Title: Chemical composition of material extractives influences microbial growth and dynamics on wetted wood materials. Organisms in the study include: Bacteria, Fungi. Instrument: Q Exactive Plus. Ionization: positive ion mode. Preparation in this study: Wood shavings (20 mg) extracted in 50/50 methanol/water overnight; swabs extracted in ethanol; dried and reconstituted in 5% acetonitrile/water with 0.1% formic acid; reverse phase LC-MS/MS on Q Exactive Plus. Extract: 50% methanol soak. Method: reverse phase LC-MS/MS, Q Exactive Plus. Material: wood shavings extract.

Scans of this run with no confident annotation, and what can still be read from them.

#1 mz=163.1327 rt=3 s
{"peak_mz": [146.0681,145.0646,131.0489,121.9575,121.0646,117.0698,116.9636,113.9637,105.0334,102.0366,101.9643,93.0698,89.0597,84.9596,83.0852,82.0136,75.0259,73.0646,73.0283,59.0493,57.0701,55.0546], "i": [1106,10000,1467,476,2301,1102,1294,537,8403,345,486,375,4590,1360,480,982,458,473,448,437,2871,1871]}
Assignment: Ion C8H19O3+, likely [M+H]+ of C8H18O3; structure open. Much of the strong signal is not assigned to this ion.

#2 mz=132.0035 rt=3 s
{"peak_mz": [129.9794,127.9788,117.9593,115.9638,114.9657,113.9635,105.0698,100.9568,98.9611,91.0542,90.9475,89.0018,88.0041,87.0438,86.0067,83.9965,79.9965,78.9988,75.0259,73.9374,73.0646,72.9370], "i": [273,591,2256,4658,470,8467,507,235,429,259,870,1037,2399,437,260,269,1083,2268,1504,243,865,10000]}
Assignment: No confident formula. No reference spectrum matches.

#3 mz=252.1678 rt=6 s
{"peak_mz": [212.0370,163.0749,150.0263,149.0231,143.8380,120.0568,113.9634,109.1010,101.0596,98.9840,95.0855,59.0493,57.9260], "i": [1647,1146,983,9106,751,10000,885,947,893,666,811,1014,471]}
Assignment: Low-mass fragments fit 109.1010 C8H13+, 101.0596 C5H9O2+, 95.0855 C7H11+, 59.0493 C3H7O+. No confident formula. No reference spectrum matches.

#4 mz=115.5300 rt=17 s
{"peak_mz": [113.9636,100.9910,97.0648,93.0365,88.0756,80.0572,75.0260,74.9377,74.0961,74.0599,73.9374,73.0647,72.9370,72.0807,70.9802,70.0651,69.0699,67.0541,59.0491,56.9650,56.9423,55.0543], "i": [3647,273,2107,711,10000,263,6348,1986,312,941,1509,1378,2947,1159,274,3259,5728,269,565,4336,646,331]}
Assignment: No confident formula. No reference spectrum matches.

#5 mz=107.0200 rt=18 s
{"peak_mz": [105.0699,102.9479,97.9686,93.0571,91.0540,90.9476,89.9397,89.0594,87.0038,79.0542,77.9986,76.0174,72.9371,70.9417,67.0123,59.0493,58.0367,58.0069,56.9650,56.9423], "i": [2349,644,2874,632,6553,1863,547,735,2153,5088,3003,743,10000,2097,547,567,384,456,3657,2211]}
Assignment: No confident formula. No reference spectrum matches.

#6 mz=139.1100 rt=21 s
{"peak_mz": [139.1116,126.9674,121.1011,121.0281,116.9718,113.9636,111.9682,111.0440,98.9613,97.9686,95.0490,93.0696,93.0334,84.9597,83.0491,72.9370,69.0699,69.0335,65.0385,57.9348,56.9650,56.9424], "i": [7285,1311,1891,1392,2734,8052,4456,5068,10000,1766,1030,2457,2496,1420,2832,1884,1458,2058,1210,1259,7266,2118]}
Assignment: Ion formula C9H15O+; adduct and structure open. Much of the strong signal is not assigned to this ion.

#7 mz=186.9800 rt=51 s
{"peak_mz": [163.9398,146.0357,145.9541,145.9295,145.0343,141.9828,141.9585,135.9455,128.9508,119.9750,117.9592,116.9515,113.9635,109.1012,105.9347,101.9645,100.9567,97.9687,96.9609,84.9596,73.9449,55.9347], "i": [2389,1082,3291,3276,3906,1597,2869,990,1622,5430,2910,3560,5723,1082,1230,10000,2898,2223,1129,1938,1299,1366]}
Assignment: Likely inorganic or metal-containing ion. Estimated probability 0.80.

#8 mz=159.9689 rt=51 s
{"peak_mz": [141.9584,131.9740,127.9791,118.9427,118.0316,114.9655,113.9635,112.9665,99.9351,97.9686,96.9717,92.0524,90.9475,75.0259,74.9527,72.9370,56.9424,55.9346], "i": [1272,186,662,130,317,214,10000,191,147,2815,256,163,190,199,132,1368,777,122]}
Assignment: Likely inorganic or metal-containing ion. Estimated probability 0.80.

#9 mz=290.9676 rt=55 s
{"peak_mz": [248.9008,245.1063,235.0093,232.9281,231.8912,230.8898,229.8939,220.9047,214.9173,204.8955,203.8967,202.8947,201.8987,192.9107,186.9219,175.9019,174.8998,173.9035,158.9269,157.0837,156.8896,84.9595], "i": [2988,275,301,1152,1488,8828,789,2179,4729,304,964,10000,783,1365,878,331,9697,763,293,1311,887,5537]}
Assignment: Likely inorganic or metal-containing ion. Estimated probability 0.80.

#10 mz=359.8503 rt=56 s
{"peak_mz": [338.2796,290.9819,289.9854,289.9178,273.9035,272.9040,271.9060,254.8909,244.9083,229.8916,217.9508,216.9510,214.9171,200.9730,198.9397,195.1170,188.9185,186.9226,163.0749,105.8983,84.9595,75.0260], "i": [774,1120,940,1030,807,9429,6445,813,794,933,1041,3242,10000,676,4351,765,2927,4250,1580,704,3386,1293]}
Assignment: Likely inorganic or metal-containing ion. Estimated probability 0.80.

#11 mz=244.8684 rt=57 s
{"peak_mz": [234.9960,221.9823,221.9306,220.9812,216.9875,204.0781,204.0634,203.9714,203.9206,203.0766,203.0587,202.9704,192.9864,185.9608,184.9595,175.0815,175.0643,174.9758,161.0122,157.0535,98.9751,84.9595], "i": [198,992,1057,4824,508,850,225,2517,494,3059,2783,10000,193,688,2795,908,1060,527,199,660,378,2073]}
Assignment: Likely inorganic or metal-containing ion. Estimated probability 0.80.

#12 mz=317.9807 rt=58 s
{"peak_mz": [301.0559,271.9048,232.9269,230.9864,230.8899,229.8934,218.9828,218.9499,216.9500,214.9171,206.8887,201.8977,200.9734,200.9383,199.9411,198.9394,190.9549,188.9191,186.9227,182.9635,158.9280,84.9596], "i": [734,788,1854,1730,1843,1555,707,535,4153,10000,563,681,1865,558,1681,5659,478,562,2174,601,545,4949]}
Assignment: Likely inorganic or metal-containing ion. Estimated probability 0.65.

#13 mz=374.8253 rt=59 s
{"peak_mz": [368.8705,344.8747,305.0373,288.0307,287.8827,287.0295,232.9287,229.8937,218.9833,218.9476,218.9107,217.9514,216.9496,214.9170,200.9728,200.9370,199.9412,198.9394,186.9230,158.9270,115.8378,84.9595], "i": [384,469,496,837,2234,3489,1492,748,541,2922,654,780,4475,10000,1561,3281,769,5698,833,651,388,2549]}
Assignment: Likely inorganic or metal-containing ion. Estimated probability 0.80.

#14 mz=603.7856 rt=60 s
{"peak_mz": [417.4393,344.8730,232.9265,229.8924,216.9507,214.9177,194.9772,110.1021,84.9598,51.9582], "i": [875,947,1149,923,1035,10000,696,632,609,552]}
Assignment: Likely inorganic or metal-containing ion. Estimated probability 0.65.

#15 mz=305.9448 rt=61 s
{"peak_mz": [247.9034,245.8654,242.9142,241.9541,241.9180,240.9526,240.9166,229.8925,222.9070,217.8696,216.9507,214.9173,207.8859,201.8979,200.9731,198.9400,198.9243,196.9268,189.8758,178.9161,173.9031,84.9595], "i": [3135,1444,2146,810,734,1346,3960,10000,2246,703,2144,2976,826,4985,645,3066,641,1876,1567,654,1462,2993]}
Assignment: Likely inorganic or metal-containing ion. Estimated probability 0.65.

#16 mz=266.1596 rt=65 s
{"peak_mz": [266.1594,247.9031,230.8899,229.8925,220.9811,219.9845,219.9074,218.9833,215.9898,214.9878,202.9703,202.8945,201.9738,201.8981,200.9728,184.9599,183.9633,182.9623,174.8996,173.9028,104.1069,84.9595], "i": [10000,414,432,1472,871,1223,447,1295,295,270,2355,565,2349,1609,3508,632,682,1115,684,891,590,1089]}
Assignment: Neutral losses: C6H10O5 to 104.1069. Low-mass fragments fit 104.1069 C5H14NO+. Often a marker: 104.1069 (choline); isomers are possible. No confident formula. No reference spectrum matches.

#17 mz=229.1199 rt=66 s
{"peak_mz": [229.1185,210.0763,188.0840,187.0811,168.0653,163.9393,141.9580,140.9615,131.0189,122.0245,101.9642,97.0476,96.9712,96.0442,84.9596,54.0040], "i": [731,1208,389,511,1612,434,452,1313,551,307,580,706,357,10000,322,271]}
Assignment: Low-mass fragments fit 168.0653 C8H10NO3+, 96.0442 C5H6NO+. No confident formula. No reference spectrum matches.

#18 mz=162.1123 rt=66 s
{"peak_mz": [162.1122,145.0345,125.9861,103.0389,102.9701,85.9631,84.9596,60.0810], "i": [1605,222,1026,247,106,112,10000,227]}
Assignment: Ion formula C7H16NO3+; adduct and structure open. Much of the strong signal is not assigned to this ion.

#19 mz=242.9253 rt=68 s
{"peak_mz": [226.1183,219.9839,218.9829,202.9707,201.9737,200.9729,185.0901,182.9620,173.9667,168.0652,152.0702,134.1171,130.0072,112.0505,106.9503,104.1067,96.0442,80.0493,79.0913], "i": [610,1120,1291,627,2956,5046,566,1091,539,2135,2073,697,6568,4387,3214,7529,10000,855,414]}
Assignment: Likely inorganic or metal-containing ion. A better scan would help confirm this. Estimated probability 0.78.

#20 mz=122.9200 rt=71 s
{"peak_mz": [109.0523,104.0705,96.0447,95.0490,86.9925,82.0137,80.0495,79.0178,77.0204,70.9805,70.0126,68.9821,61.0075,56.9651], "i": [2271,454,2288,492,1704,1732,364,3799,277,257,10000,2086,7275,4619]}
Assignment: No confident formula. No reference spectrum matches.

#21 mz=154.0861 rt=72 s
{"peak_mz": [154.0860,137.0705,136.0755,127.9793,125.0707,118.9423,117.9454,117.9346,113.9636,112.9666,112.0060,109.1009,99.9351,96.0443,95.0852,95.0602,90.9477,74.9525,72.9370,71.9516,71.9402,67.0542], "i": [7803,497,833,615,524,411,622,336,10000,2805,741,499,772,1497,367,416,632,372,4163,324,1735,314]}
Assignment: Ion C8H12NO2+, likely [M+H]+ of C8H11NO2; structure open. Much of the strong signal is not assigned to this ion.

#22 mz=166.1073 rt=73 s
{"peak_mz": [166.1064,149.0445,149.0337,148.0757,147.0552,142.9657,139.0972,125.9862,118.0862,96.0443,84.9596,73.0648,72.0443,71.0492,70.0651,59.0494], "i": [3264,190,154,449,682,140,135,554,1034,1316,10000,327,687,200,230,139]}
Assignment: Best ion formula, uncertain: C6H16NO4+. Another ion of the same compound would help confirm this. Much of the strong signal is not assigned to this ion.
